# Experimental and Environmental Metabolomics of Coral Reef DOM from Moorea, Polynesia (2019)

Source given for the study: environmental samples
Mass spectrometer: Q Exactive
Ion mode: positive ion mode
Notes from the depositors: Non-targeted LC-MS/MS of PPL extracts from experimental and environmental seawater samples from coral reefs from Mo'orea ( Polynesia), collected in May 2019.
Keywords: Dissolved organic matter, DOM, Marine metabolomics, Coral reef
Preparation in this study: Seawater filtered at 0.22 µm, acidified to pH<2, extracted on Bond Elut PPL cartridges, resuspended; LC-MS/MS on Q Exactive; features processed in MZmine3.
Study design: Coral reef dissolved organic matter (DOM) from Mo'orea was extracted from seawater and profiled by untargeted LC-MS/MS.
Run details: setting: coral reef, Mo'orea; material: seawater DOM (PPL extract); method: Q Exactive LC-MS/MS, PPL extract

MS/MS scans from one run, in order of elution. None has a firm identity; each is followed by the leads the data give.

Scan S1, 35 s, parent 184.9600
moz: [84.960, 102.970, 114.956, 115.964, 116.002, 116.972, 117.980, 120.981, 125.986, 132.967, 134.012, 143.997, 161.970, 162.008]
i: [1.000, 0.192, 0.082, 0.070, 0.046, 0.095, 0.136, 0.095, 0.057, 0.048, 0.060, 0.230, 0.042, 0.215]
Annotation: Likely inorganic or metal-containing ion. Confidence 0.80.

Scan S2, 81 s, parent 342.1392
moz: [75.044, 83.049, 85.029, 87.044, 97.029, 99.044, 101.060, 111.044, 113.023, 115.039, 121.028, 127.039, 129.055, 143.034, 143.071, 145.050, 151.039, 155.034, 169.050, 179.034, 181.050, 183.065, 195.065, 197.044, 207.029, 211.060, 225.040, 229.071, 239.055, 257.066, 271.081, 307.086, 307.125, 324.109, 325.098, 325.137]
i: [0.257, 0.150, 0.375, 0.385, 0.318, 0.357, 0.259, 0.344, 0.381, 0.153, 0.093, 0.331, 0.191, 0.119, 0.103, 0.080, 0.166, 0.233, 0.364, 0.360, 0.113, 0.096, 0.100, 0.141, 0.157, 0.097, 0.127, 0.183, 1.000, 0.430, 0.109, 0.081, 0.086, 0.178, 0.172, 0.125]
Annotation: Ion C12H24NO10+, likely [M+NH4]+ of C12H20O10; structure open. Confidence 0.87.
Peak formulas, by exact mass: 75.044 = C3H7O2+; 83.049 = C5H7O+; 85.029 = C4H5O2+; 87.044 = C4H7O2+; 97.029 = C5H5O2+; 99.044 = C5H7O2+; 101.060 = C5H9O2+; 111.044 = C6H7O2+; 113.023 = C5H5O3+; 115.039 = C5H7O3+; 121.028 = C7H5O2+; 127.039 = C6H7O3+; 129.055 = C6H9O3+; 143.034 = C6H7O4+; 143.071 = C7H11O3+; 145.050 = C6H9O4+; 151.039 = C8H7O3+; 155.034 = C7H7O4+; 169.050 = C8H9O4+; 179.034 = C9H7O4+; 181.050 = C9H9O4+; 183.065 = C9H11O4+; 195.065 = C10H11O4+; 197.044 = C9H9O5+; 211.060 = C10H11O5+; 225.040 = C10H9O6+; 229.071 = C10H13O6+; 239.055 = C11H11O6+; 257.066 = C11H13O7+ loss of CH11NO3; 271.081 = C12H15O7+ loss of H9NO3

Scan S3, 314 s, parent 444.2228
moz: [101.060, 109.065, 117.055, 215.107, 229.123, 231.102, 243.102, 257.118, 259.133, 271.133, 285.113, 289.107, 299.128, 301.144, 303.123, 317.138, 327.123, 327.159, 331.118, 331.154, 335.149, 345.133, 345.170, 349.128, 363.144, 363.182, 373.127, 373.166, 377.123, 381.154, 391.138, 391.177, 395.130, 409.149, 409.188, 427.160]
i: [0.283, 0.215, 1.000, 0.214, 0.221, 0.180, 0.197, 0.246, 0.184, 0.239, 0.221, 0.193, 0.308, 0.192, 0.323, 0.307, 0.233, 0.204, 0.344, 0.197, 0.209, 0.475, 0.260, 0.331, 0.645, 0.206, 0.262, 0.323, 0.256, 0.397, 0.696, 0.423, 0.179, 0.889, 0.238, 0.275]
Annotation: Ion C21H34NO9+, likely [M+NH4]+ of C21H30O9; structure open. Confidence 0.90.
Peak formulas, by exact mass: 101.060 = C5H9O2+; 109.065 = C7H9O+; 117.055 = C5H9O3+; 215.107 = C14H15O2+; 229.123 = C15H17O2+; 231.102 = C14H15O3+; 243.102 = C15H15O3+; 299.128 = C18H19O4+; 301.144 = C18H21O4+; 317.138 = C18H21O5+; 327.123 = C19H19O5+; 327.159 = C20H23O4+; 331.118 = C18H19O6+; 331.154 = C19H23O5+; 335.149 = C18H23O6+; 345.133 = C19H21O6+ loss of C2H13NO3; 345.170 = C20H25O5+ loss of CH9NO4; 349.128 = C18H21O7+ loss of C3H13NO2; 363.144 = C19H23O7+ loss of C2H11NO2; 373.166 = C21H25O6+ loss of H9NO3; 381.154 = C19H25O8+ loss of C2H9NO

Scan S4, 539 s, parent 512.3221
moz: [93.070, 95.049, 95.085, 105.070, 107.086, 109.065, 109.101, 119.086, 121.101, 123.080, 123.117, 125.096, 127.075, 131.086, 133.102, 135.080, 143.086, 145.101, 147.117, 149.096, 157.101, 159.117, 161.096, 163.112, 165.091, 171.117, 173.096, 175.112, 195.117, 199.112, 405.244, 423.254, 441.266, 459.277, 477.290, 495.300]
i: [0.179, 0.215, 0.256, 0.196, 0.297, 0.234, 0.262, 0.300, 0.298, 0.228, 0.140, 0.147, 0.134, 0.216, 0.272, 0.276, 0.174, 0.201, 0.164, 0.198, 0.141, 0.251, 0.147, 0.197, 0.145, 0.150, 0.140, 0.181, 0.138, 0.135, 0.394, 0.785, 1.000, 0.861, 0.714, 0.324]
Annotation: Ion C27H46NO8+, likely [M+NH4]+ of C27H42O8; structure open. Confidence 0.97.
Peak formulas, by exact mass: 93.070 = C7H9+; 95.049 = C6H7O+; 95.085 = C7H11+; 105.070 = C8H9+; 107.086 = C8H11+; 109.065 = C7H9O+; 109.101 = C8H13+; 119.086 = C9H11+; 121.101 = C9H13+; 123.080 = C8H11O+; 123.117 = C9H15+; 125.096 = C8H13O+; 127.075 = C7H11O2+; 131.086 = C10H11+; 133.102 = C10H13+; 135.080 = C9H11O+; 143.086 = C11H11+; 145.101 = C11H13+; 147.117 = C11H15+; 149.096 = C10H13O+; 157.101 = C12H13+; 159.117 = C12H15+; 161.096 = C11H13O+; 163.112 = C11H15O+; 165.091 = C10H13O2+; 171.117 = C13H15+; 173.096 = C12H13O+; 175.112 = C12H15O+; 195.117 = C15H15+; 199.112 = C14H15O+; 423.254 = C27H35O4+ loss of H11NO4

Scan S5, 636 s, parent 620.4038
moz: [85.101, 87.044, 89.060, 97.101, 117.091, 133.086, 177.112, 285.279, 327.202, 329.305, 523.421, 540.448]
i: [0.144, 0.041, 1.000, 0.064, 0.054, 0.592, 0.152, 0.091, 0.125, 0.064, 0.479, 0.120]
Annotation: Tentatively CCCCCCCCCCCCCCOCCOCCOCCOCCOCCOCCOCCOS(=O)(=O)O or a related isomer (C28H58O11S, [M+NH4]+). Class: Organic sulfuric acids and derivatives. Confidence 0.52.
Chance of each structure for C28H58O11S [M+NH4]+: CCCCCCCCCCCCCCOCCOCCOCCOCCOCCOCCOCCOS(=O)(=O)O, p=0.42; none of these, p=0.58
Peak formulas, by exact mass: 85.101 = C6H13+; 87.044 = C4H7O2+; 89.060 = C4H9O2+; 97.101 = C7H13+; 117.091 = C6H13O2+; 133.086 = C6H13O3+; 177.112 = C8H17O4+; 285.279 = C18H37O2+; 327.202 = C14H31O8+; 329.305 = C20H41O3+; 523.421 = C28H59O8+ loss of H3NO3S

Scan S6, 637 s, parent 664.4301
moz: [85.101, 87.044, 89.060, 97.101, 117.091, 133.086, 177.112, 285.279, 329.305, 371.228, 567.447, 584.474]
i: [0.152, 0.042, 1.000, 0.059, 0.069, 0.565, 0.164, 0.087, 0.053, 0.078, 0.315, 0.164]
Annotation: Tentatively CCCCCCCCCCCCCCOCCOCCOCCOCCOCCOCCOCCOCCOS(=O)(=O)O or a related isomer (C30H62O12S, [M+NH4]+). Class: Organic sulfuric acids and derivatives. Confidence 0.52.
Chance of each structure for C30H62O12S [M+NH4]+: CCCCCCCCCCCCCCOCCOCCOCCOCCOCCOCCOCCOCCOS(=O)(=O)O, p=0.40; none of these, p=0.60
Peak formulas, by exact mass: 85.101 = C6H13+; 87.044 = C4H7O2+; 89.060 = C4H9O2+; 97.101 = C7H13+; 117.091 = C6H13O2+; 133.086 = C6H13O3+; 177.112 = C8H17O4+; 285.279 = C18H37O2+; 329.305 = C20H41O3+; 371.228 = C16H35O9+; 567.447 = C30H63O9+ loss of H3NO3S

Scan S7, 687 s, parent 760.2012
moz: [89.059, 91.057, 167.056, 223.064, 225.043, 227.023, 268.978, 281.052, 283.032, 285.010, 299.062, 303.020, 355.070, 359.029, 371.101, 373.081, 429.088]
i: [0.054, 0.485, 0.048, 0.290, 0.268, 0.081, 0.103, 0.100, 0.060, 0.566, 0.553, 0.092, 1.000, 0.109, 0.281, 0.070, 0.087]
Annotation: Likely siloxane background ion. Confidence 0.95.

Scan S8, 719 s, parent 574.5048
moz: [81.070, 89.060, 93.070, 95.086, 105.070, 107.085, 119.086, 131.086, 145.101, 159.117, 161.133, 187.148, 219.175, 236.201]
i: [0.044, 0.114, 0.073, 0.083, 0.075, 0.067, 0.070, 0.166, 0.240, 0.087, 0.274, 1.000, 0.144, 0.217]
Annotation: Tentative formulas, best first: C33H68NO6+ (96% of fragment height). The first would be C33H64O6 as [M+NH4]+. Assuming C33H68NO6+: peaks explained: 236.201 C15H26NO+, 219.175 C15H23O+, 187.148 C14H19+, 161.133 C12H17+, 159.117 C12H15+, 145.101 C11H13+, 131.086 C10H11+, 119.086 C9H11+, 107.085 C8H11+, 105.070 C8H9+, 95.086 C7H11+, 93.070 C7H9+, 81.070 C6H9+. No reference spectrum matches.
